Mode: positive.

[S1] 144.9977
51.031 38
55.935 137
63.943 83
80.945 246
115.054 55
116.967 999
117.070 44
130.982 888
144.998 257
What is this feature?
Reads as inorganic or metal-containing ion. Retention 70 s.

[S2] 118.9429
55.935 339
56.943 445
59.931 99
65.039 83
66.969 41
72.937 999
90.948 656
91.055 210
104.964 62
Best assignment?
Reads as inorganic or metal-containing ion. Retention 70 s.

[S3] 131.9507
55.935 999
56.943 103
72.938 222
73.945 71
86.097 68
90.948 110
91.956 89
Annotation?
Reads as inorganic or metal-containing ion. Retention 71 s.

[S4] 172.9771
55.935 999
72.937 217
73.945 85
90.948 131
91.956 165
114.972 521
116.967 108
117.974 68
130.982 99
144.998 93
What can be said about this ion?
Reads as inorganic or metal-containing ion. Retention 73 s.

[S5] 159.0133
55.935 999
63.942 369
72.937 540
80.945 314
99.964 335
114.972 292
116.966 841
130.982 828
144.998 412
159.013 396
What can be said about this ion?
Reads as inorganic or metal-containing ion. Retention 74 s.

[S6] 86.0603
55.935 158
56.050 48 C3H6N+ (loss of CH2O)
58.066 45 C3H8N+ (loss of CO)
69.034 119 C4H5O+ (loss of NH3)
86.060 999 C4H8NO+ precursor
What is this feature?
Ion C4H8NO+, likely [M+H]+ of C4H7NO; structure open. Retention 75 s.
Possible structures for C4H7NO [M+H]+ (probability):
  crotonoamide, CC=CC(N)=O, p=10%
  Methacrylamide, C=C(C)C(N)=O, p=5%
  none of these, p=85%

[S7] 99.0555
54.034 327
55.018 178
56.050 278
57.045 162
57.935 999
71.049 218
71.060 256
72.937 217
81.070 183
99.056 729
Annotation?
Ion formula probably C4H7N2O+. Retention 75 s.

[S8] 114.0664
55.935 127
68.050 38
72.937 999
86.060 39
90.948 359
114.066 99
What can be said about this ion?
Ion formula probably C4H8N3O+. A better scan would help confirm this. Much of the strong signal is not assigned to this ion. Retention 75 s.

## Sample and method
Acquired on: Orbitrap Fusion Lumos
Preparation in this study: Orbitrap Fusion Lumos LC-MS/MS of authentic standards for comparison with mushroom extract.
Study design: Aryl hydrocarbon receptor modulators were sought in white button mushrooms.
Material: 2,2-dithiobis(benzothiazole)
Run type: standard
Study: Isolation and Identification of Aryl Hydrocarbon Receptor Modulators in White Button Mushrooms (Agaricus bisporus)
